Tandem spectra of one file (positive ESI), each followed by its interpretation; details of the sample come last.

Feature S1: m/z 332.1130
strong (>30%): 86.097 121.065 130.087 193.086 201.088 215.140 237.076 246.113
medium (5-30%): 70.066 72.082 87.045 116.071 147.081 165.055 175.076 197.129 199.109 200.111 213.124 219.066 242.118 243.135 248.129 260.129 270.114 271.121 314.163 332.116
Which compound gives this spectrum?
Candidate ion formulas, none certain: C17H18NO6+, score 0.72. If right, neutral C17H17NO6, [M+H]+. Losses from the precursor: C3H2O3 to 246.113. Fragments with one fitting formula: 130.087 C6H12NO2+, 121.065 C8H9O+, 86.097 C5H12N+. Commonly read as 86.097 (leucine or isoleucine immonium), though other structures fit. RT 348 s.

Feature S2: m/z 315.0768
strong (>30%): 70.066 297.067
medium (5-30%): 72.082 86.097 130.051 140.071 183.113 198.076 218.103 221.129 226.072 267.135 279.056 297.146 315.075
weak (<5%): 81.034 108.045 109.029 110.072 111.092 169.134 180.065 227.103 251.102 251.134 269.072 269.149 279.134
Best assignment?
Candidate ion formulas, none certain: C19H11N2O3+, score 0.65. If right, neutral C19H10N2O3, [M+H]+. Losses from the precursor: H2O to 297.067. Fragments with one fitting formula: 140.071 C7H10NO2+, 70.066 C4H8N+. Commonly read as 70.066 (proline immonium), though other structures fit. RT 348 s.

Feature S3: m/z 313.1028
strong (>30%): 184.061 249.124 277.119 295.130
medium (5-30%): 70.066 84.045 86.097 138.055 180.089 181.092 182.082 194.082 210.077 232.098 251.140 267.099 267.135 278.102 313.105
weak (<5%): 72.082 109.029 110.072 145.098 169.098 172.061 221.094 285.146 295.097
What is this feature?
Main product ions: 267.099 C12H15N2O5+, 210.077 C10H12NO4+, 194.082 C10H12NO3+, 184.061 C8H10NO4+, 138.055 C7H8NO2+, 70.066 C4H8N+. C13H17N2O7+; most likely C13H16N2O7 as [M+H]+. No structure assigned. RT 348 s.

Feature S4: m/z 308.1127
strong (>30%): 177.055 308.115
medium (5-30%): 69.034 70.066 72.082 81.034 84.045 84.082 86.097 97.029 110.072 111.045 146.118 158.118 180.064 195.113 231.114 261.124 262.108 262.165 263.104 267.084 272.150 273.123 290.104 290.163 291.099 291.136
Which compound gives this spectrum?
C15H18NO6+; most likely C15H17NO6 as [M+H]+. No structure assigned. RT 349 s.

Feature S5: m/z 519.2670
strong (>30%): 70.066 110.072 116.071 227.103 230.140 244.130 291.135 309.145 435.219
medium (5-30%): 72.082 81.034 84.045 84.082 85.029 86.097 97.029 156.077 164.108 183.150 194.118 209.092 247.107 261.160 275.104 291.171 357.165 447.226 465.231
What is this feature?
Fragments with one fitting formula: 116.071 C5H10NO2+, 110.072 C5H8N3+, 70.066 C4H8N+. Commonly read as 110.072 (histidine immonium), 70.066 (proline immonium), though other structures fit. RT 349 s.

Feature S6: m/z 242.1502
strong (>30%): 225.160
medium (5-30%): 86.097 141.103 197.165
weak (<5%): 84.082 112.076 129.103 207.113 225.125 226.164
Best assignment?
Fragments: 225.125 C11H17N2O3+, 141.103 C7H13N2O+, 86.097 C5H12N+, 84.082 C5H10N+. C11H20N3O3+; most likely C11H19N3O3 as [M+H]+. No structure assigned. Some main peaks are unassigned, so the spectrum may be mixed. RT 349 s.

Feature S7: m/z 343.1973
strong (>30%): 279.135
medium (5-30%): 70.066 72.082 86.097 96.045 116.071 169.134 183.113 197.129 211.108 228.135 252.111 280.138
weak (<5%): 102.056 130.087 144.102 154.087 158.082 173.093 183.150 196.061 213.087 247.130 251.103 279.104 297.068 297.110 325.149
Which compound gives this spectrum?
Ion formula probably C15H27N4O5+. RT 349 s.

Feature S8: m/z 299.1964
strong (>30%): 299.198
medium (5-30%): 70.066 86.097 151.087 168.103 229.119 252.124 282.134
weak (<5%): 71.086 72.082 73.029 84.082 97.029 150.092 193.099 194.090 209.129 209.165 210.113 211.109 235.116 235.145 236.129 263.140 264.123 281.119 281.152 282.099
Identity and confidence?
Fragments with one fitting formula: 151.087 C8H11N2O+, 86.097 C5H12N+, 70.066 C4H8N+. Commonly read as 86.097 (leucine or isoleucine immonium), 70.066 (proline immonium), though other structures fit. RT 349 s.

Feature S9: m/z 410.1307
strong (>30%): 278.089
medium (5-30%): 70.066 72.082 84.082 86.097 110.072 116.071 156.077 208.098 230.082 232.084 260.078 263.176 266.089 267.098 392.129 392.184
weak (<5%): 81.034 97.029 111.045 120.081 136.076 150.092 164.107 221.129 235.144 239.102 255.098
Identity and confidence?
Candidate ion formulas, none certain: C16H20N5O8+, score 0.35. Losses from the precursor: C5H8O4 to 278.089. Fragments with one fitting formula: 110.072 C5H8N3+, 86.097 C5H12N+, 70.066 C4H8N+. Commonly read as 70.066 (proline immonium), though other structures fit. RT 349 s.

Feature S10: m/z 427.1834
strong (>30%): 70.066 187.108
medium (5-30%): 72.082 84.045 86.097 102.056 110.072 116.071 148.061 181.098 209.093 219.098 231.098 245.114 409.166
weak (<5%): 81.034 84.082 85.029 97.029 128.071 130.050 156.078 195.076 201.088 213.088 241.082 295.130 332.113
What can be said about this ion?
Fragments with one fitting formula: 148.061 C5H10NO4+, 110.072 C5H8N3+, 70.066 C4H8N+. Commonly read as 70.066 (proline immonium), though other structures fit. RT 350 s.

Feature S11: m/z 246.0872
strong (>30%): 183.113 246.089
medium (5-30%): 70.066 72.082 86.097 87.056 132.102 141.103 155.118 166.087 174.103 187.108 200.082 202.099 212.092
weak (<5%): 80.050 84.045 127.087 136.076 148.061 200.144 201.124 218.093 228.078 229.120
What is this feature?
Losses from the precursor: CO2 to 202.099, CH2O2 to 200.082. Fragments with one fitting formula: 174.103 C10H12N3+, 87.056 C3H7N2O+, 72.082 C4H10N+. RT 350 s.

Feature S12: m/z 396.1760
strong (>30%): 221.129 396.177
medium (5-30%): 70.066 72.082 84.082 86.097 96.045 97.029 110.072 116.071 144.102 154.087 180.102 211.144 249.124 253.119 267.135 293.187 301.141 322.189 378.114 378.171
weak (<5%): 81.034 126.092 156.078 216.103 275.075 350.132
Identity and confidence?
Candidate ion formulas, none certain: C18H26N3O7+, score 0.44. Losses from the precursor: C5H7NO3 to 267.135. Fragments with one fitting formula: 144.102 C7H14NO2+, 96.045 C5H6NO+, 72.082 C4H10N+. RT 350 s.

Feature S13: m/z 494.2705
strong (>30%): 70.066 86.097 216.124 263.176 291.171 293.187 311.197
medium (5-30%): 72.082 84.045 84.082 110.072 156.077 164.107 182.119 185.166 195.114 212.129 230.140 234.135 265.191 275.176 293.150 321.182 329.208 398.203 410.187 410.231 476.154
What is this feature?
Fragments with one fitting formula: 110.072 C5H8N3+, 86.097 C5H12N+, 70.066 C4H8N+. Commonly read as 110.072 (histidine immonium), 86.097 (leucine or isoleucine immonium), 70.066 (proline immonium), though other structures fit. RT 350 s.

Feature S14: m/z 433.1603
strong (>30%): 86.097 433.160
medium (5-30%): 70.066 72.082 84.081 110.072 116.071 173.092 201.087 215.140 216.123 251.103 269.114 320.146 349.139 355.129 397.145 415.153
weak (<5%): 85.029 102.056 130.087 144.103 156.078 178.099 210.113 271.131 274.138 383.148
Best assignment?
Losses from the precursor: H2O to 415.153. Fragments with one fitting formula: 86.097 C5H12N+, 72.082 C4H10N+, 70.066 C4H8N+. Commonly read as 86.097 (leucine or isoleucine immonium), 70.066 (proline immonium), though other structures fit. RT 350 s.

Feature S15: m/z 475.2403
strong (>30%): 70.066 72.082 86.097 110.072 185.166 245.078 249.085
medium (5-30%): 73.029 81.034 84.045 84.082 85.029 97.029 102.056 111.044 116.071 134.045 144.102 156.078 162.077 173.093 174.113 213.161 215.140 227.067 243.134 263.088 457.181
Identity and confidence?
Fragments with one fitting formula: 86.097 C5H12N+, 72.082 C4H10N+, 70.066 C4H8N+. Commonly read as 86.097 (leucine or isoleucine immonium), 70.066 (proline immonium), though other structures fit. RT 351 s.

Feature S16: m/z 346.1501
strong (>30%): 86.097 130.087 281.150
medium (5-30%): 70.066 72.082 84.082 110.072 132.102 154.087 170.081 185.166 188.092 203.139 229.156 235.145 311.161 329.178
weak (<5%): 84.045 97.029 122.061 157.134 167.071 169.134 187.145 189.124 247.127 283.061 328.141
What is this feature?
Fragments with one fitting formula: 130.087 C6H12NO2+, 86.097 C5H12N+, 72.082 C4H10N+. Commonly read as 86.097 (leucine or isoleucine immonium), though other structures fit. RT 351 s.

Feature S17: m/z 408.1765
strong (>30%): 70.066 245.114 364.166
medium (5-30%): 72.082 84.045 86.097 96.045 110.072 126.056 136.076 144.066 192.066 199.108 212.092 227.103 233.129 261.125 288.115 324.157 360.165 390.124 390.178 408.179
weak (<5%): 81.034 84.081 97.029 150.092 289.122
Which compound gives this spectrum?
[M+H]+ of C19H25N3O7; a weak lead is Tyr-Pro-Glu, NC(Cc1ccc(O)cc1)C(=O)N1CCCC1C(=O)NC(CCC(=O)O)C(=O)O or something close to it. RT 351 s.

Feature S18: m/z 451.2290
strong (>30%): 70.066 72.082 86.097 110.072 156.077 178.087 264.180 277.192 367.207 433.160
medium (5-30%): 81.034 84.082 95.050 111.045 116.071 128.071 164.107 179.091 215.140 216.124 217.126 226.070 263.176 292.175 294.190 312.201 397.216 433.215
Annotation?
Ion formula probably C20H31N6O6+. This scan alone may not settle the call. RT 351 s.

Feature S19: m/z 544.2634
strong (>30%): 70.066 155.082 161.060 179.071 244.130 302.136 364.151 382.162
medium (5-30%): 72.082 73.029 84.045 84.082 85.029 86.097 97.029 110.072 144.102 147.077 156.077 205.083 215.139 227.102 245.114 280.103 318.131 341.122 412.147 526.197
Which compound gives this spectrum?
Fragments with one fitting formula: 155.082 C7H11N2O2+, 86.097 C5H12N+, 70.066 C4H8N+. Commonly read as 86.097 (leucine or isoleucine immonium), 70.066 (proline immonium), though other structures fit. RT 351 s.

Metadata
Source given for the study: cereal vinegar sediment (food)
Mass spectrometer: Q Exactive HF-X
Sample: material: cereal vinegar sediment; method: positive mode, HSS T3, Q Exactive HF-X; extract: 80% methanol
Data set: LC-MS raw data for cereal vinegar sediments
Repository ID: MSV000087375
